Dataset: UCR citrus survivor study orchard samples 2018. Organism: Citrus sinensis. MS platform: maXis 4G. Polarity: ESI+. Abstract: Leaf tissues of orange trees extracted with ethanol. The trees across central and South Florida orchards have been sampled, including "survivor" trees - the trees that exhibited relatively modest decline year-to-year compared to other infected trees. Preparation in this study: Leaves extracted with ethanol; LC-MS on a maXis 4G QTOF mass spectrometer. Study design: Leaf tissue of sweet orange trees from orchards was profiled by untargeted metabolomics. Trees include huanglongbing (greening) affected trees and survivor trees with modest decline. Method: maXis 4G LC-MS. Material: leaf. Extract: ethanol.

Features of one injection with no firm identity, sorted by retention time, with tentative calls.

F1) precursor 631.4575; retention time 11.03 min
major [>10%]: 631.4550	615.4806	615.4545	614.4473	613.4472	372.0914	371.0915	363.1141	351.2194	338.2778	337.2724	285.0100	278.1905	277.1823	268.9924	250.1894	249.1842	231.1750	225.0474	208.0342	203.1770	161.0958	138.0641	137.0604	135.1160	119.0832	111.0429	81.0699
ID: Assigned ions: 613.4472 C38H61O6+, 337.2724 C21H37O3+, 161.0958 C11H13O+, 135.1160 C10H15+. Tentative composition C38H63O7+.

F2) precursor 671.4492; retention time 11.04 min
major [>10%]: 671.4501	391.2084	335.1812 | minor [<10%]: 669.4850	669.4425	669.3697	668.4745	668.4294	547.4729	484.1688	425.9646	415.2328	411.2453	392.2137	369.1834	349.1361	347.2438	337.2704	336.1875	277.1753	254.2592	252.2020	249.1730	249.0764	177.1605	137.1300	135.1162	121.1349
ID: Assigned ions: 335.1812 C17H28NaO5+, 135.1162 C10H15+. Tentative composition C38H64NaO8+.
Possible structures for C38H64O8 [M+Na]+ (probability): COC1C=C2C(CCC(OC3OC(CO)C(O)C(O)C3O)C2(C)C)C2(C)CCC3(C)C(C(C)CC=CC(C)(C)OC)CCC3(C)C12, p=11% | karaviloside I, COC(C=C(C)C)CC(C)C1CCC2(C)C3C(OC)C=C4C(CCC(OC5OC(CO)C(O)C(O)C5O)C4(C)C)C3(C)CCC12C, p=3% | none of these, p=86%

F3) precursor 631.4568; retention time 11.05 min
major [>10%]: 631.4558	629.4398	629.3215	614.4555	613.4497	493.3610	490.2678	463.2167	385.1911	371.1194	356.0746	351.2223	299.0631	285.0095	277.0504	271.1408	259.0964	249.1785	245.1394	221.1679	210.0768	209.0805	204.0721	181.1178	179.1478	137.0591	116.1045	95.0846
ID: Tentative composition C38H63O7+. This scan alone may not settle the call. Much of the strong signal is not assigned to this ion.

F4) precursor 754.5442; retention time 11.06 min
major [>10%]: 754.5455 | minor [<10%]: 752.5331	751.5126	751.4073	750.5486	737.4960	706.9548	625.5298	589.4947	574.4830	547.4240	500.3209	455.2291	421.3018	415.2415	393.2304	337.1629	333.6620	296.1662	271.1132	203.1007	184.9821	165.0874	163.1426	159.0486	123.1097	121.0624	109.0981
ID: Tentative composition C40H77NNaO10+. This scan alone may not settle the call.

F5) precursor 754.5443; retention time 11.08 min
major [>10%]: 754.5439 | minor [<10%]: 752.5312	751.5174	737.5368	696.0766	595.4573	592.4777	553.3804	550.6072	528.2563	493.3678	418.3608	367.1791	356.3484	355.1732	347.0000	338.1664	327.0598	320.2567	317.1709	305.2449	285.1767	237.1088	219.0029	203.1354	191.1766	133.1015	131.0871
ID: Tentative composition C40H77NNaO10+. This scan alone may not settle the call.

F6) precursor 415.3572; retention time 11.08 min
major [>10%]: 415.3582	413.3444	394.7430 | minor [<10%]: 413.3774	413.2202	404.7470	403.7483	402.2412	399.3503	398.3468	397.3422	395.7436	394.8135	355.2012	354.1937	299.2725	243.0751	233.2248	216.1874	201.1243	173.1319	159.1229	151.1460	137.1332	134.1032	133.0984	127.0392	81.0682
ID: Main product ions: 299.2725 C22H35+, 233.2248 C17H29+, 173.1319 C13H17+. Tentative composition C28H47O2+.

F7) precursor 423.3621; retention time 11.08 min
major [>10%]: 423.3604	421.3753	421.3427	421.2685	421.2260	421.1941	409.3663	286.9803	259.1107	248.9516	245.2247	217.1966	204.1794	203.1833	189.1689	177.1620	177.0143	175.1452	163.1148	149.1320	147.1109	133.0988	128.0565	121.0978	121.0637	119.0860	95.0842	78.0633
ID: Composition C30H47O+; not identified further. This scan alone may not settle the call. Much of the strong signal is not assigned to this ion.

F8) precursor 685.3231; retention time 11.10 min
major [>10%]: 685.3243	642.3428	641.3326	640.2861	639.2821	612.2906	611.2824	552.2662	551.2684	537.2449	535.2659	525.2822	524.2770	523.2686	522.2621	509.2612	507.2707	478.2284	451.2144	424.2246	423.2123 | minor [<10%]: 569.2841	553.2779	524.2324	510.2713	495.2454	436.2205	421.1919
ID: Tentative composition C37H49O12+. This ion alone may not settle the call.

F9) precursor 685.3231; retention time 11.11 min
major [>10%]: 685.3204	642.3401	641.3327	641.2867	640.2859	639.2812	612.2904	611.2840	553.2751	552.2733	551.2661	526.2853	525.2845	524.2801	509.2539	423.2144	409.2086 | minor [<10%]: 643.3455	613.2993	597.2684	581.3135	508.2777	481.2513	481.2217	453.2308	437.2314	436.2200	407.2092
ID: Tentative composition C37H49O12+. This ion alone may not settle the call.

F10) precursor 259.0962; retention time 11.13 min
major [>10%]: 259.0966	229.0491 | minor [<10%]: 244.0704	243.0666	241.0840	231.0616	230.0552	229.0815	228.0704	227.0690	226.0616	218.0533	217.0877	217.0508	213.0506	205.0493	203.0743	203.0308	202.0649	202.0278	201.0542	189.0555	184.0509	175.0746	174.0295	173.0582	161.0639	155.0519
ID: Composition C15H15O4+; not identified further. This scan alone may not settle the call.

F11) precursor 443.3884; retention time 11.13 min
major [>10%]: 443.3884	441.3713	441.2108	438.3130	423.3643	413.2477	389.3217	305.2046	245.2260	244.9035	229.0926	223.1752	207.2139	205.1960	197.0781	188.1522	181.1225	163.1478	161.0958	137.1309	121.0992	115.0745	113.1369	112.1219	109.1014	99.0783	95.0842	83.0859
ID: Assigned ions: 181.1225 C11H17O2+, 163.1478 C12H19+, 109.1014 C8H13+, 95.0842 C7H11+. Composition C30H51O2+; not identified further.

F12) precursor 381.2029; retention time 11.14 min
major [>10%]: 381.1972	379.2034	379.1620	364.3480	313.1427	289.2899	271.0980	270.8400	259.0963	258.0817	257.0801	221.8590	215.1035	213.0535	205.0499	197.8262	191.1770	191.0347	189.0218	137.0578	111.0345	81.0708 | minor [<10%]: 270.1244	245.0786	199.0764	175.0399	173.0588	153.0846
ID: Peaks explained: 259.0963 C15H15O4+, 137.0578 C6H10NaO2+. Tentative composition C22H30NaO4+.

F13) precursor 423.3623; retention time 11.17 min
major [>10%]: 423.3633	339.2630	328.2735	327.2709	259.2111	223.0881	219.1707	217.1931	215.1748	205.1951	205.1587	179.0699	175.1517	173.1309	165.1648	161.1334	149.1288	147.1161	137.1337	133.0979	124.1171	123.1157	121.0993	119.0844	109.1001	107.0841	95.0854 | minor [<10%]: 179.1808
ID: Ion C30H47O+, likely [M+H]+ of C30H46O; structure open.

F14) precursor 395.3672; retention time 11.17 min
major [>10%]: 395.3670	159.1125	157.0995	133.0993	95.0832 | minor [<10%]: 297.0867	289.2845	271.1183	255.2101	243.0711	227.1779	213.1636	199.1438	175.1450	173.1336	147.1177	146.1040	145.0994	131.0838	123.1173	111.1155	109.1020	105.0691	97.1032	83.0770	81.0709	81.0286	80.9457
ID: Assigned ions: 111.1155 C8H15+, 105.0691 C8H9+. Tentative composition C29H47+.

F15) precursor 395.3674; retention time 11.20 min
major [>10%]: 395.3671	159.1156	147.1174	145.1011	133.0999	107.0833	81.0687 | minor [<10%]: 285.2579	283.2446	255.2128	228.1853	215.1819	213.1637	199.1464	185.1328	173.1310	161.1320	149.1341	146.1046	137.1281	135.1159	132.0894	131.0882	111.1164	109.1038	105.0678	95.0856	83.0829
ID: Main product ions: 161.1320 C12H17+, 159.1156 C12H15+, 145.1011 C11H13+, 133.0999 C10H13+, 95.0856 C7H11+, 81.0687 C6H9+. Ion C29H47+, likely [M+H-2H2O]+ of C29H50O2; structure open.

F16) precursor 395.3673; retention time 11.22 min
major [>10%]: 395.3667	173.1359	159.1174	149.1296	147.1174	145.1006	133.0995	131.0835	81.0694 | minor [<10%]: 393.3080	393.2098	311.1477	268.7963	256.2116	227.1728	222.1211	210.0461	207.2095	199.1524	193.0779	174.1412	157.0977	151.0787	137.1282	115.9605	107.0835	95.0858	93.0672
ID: Composition C29H47+; not identified further. This scan alone may not settle the call.

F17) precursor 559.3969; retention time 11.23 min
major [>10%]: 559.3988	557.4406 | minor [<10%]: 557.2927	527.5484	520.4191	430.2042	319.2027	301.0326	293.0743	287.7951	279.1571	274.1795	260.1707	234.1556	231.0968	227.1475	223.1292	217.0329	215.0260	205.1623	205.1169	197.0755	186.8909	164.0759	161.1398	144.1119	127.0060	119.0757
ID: Tentative composition C34H55O6+. This scan alone may not settle the call.

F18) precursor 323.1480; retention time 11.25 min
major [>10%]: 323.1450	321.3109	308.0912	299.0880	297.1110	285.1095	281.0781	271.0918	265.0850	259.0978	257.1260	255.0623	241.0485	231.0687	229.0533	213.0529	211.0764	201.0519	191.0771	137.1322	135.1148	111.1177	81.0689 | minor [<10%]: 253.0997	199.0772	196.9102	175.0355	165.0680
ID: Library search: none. No confident formula. By mass alone: 137.1322 C10H17+, 81.0689 C6H9+.

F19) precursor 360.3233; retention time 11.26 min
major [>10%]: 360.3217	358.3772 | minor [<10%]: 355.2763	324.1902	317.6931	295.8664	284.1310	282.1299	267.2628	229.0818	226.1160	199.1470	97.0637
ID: Composition C22H43NNaO+; not identified further. This ion alone may not settle the call.
